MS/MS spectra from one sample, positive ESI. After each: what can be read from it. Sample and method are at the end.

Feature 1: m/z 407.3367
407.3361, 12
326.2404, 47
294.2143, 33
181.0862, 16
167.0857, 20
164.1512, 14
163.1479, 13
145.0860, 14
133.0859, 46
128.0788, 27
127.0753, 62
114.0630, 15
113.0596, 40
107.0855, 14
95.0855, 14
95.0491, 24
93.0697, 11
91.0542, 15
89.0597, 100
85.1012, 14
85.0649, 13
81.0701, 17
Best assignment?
Likely Laureth-5, CCCCCCCCCCCCOCCOCCOCCOCCOCCO or a close isomer (C22H46O6, [M+H]+). Confidence 0.76. RT = 654 s.
Candidates for C22H46O6 [M+H]+, with the chance of each: Laureth-5, CCCCCCCCCCCCOCCOCCOCCOCCOCCO (0.16); other (0.84)
Peak formulas, by exact mass: m/z 407.3361 precursor; m/z 163.1479 C12H19+; m/z 145.0860 C7H13O3+; m/z 127.0753 C7H11O2+; m/z 113.0596 C6H9O2+; m/z 107.0855 C8H11+; m/z 95.0855 C7H11+; m/z 95.0491 C6H7O+; m/z 93.0697 C7H9+; m/z 91.0542 C7H7+; m/z 85.1012 C6H13+; m/z 85.0649 C5H9O+; m/z 81.0701 C6H9+

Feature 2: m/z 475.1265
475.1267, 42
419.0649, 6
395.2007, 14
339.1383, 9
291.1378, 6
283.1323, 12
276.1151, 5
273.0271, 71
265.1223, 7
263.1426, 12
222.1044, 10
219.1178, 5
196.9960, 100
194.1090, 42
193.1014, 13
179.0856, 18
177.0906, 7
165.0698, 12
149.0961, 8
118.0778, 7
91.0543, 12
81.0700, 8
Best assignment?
Low-mass fragments fit 149.0961 C10H13O+, 91.0543 C7H7+, 81.0700 C6H9+. No formula scored well. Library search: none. RT = 655 s

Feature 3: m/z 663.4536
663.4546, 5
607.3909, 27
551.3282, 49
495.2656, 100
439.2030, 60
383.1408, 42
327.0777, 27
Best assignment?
Mass differences fit C4H8 to 607.3909. Formula candidates: C42H64O4P+, score 0.71. If right, neutral C42H63O4P, [M+H]+. Assuming C42H64O4P+: main product ions: 607.3909 C38H56O4P+, 551.3282 C34H48O4P+, 495.2656 C30H40O4P+, 439.2030 C26H32O4P+, 383.1408 C22H24O4P+, 327.0777 C18H16O4P+. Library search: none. RT = 655 s

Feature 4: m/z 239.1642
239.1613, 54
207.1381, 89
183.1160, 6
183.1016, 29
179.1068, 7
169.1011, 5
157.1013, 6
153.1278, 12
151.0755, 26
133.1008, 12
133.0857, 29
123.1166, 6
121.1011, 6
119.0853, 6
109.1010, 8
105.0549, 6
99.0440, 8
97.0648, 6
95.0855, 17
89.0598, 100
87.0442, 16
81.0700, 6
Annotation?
Mass differences fit CH4O to 207.1381, C4H8 to 183.1016. Formula candidates: C14H23O3+, score 0.87. Assuming C14H23O3+: main product ions: 207.1381 C13H19O2+, 183.1016 C10H15O3+, 179.1068 C11H15O2+, 169.1011 C13H13+, 157.1013 C12H13+, 153.1278 C10H17O+, 151.0755 C9H11O2+, 133.1008 C10H13+, 123.1166 C9H15+, 121.1011 C9H13+, 119.0853 C9H11+, 109.1010 C8H13+, 105.0549 C4H9O3+, 99.0440 C5H7O2+, 97.0648 C6H9O+, 95.0855 C7H11+, 87.0442 C4H7O2+, 81.0700 C6H9+. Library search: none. RT = 657 s

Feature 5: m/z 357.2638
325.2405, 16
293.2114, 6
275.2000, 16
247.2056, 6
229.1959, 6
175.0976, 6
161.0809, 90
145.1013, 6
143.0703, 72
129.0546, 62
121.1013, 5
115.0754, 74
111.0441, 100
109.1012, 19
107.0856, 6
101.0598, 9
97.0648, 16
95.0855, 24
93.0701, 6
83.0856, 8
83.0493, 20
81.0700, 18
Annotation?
C20H37O5+; most likely C20H36O5 as [M+H]+. No structure assigned. Confidence 0.86. RT = 657 s.
Peak formulas, by exact mass: m/z 293.2114 C18H29O3+ (C2H8O2 lost); m/z 275.2000 C18H27O2+ (C2H10O3 lost); m/z 247.2056 C17H27O+; m/z 229.1959 C17H25+; m/z 161.0809 C7H13O4+; m/z 145.1013 C11H13+; m/z 143.0703 C7H11O3+; m/z 129.0546 C6H9O3+; m/z 121.1013 C9H13+; m/z 115.0754 C6H11O2+; m/z 111.0441 C6H7O2+; m/z 109.1012 C8H13+; m/z 107.0856 C8H11+; m/z 101.0598 C5H9O2+; m/z 97.0648 C6H9O+; m/z 95.0855 C7H11+; m/z 93.0701 C7H9+; m/z 83.0856 C6H11+; m/z 83.0493 C5H7O+; m/z 81.0700 C6H9+

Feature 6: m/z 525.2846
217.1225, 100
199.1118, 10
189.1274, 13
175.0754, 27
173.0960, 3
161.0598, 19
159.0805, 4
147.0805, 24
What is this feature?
Formula candidates: C31H41O7+, score 0.85. Assuming C31H41O7+: peaks explained: 217.1225 C14H17O2+, 199.1118 C14H15O+, 189.1274 C13H17O+, 175.0754 C11H11O2+, 161.0598 C10H9O2+, 147.0805 C10H11O+. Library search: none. RT = 661 s

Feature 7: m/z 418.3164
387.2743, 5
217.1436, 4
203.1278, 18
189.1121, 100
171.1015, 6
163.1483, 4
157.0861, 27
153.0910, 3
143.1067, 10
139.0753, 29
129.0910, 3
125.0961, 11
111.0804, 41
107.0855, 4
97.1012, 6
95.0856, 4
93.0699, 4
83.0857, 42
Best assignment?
C22H44NO6+; most likely C22H40O6 as [M+NH4]+. No structure assigned. Confidence 0.87. RT = 661 s.
Peak formulas, by exact mass: m/z 387.2743 C21H39O6+ (CH5N lost); m/z 217.1436 C11H21O4+; m/z 203.1278 C10H19O4+; m/z 189.1121 C9H17O4+; m/z 171.1015 C9H15O3+; m/z 157.0861 C8H13O3+; m/z 143.1067 C8H15O2+; m/z 139.0753 C8H11O2+; m/z 125.0961 C8H13O+; m/z 111.0804 C7H11O+; m/z 107.0855 C8H11+; m/z 97.1012 C7H13+; m/z 95.0856 C7H11+; m/z 83.0857 C6H11+

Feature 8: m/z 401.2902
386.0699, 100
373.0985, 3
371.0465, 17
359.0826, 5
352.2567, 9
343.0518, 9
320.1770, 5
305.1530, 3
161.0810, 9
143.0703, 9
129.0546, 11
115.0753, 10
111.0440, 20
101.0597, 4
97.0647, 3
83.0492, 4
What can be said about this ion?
The ion is C22H41O6+. This scan alone may not settle the call. RT = 665 s

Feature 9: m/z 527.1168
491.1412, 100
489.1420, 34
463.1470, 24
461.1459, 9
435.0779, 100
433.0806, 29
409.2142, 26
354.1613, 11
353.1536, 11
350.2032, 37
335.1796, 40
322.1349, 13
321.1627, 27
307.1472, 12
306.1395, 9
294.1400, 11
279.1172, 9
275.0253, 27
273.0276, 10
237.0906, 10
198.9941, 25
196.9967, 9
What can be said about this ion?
Mass differences fit HCl to 491.1412. No formula scored well. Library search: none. RT = 669 s

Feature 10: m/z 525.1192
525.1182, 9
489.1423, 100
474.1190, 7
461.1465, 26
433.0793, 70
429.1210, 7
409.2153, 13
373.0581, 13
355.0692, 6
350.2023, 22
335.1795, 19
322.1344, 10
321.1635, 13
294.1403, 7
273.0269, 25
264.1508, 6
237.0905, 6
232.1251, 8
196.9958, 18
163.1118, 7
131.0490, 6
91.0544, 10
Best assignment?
Mass differences fit HCl to 489.1423. Low-mass fragments fit 163.1118 C11H15O+, 91.0544 C7H7+. No formula scored well. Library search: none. RT = 670 s

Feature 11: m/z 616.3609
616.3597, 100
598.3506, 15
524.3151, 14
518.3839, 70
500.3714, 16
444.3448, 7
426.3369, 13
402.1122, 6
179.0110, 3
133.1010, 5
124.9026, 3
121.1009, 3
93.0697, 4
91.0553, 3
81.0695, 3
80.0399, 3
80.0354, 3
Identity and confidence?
Mass differences fit H2O to 598.3506, H3PO4 to 518.3839. Formula candidates: C31H55NO9P+, score 0.88; C33H55KNO7+, score 0.11. If right, neutral C31H54NO9P, [M+H]+. Assuming C31H55NO9P+: assigned ions: 598.3506 C31H53NO8P+, 524.3151 C28H47NO6P+, 518.3839 C31H52NO5+, 426.3369 C28H44NO2+, 179.0110 C5H8O5P+, 133.1010 C10H13+, 121.1009 C9H13+, 93.0697 C7H9+, 81.0695 C6H9+. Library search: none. RT = 671 s

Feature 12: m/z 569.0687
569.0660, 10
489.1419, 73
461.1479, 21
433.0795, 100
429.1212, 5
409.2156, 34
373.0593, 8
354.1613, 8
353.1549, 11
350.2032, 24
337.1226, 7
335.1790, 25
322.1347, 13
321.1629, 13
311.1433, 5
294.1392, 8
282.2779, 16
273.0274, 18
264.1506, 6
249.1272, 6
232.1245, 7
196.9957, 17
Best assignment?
C29H31Br2O2+; most likely C29H30Br2O2 as [M+H]+. No structure assigned. This scan alone may not settle the call. Confidence 0.70. RT = 672 s.
Peak formulas, by exact mass: m/z 569.0660 precursor; m/z 489.1419 C29H30BrO2+ (HBr lost); m/z 461.1479 C28H30BrO+; m/z 433.0795 C25H22BrO2+; m/z 429.1212 C27H26Br+; m/z 373.0593 C23H18Br+; m/z 311.1433 C23H19O+; m/z 273.0274 C15H14Br+; m/z 249.1272 C18H17O+; m/z 196.9957 C9H10Br+

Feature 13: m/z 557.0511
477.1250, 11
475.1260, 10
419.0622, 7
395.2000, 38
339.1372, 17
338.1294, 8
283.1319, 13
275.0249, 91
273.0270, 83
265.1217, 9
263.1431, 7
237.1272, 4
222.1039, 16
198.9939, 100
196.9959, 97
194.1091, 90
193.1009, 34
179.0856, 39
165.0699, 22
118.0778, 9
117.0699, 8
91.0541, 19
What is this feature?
Low-mass fragments fit 117.0699 C9H9+, 91.0541 C7H7+. No formula scored well. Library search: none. RT = 675 s

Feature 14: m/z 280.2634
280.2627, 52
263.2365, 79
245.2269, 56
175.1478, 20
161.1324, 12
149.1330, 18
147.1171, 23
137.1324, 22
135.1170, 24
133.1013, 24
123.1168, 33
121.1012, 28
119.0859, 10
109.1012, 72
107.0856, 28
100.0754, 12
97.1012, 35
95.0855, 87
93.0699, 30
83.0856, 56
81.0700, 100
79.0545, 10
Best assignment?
Probably FA 18:2 amide, C18H33NO, as [M+H]+. Confidence 0.78. RT = 676 s.
Peak formulas, by exact mass: m/z 280.2627 precursor; m/z 263.2365 C18H31O+ (NH3 lost); m/z 245.2269 C18H29+ (H2O + NH3 lost); m/z 149.1330 C11H17+; m/z 147.1171 C11H15+; m/z 137.1324 C10H17+; m/z 135.1170 C10H15+; m/z 133.1013 C10H13+; m/z 123.1168 C9H15+; m/z 121.1012 C9H13+; m/z 119.0859 C9H11+; m/z 109.1012 C8H13+; m/z 107.0856 C8H11+; m/z 100.0754 C5H10NO+; m/z 97.1012 C7H13+; m/z 95.0855 C7H11+; m/z 93.0699 C7H9+; m/z 83.0856 C6H11+; m/z 81.0700 C6H9+; m/z 79.0545 C6H7+

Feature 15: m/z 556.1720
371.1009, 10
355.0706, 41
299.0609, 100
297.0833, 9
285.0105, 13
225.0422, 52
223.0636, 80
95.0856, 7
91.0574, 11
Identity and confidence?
Reads as siloxane background ion. Confidence 0.95. RT = 696 s

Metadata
Source given for the study: environmental samples
Instrument: Q Exactive
Study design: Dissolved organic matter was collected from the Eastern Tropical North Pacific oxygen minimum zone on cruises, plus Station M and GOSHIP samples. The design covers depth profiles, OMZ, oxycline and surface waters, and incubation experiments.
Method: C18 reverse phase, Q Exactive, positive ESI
Extract: solid phase extraction (PPL), methanol
Material: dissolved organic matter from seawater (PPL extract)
Dataset: Lab ETNP 2017 and 2018
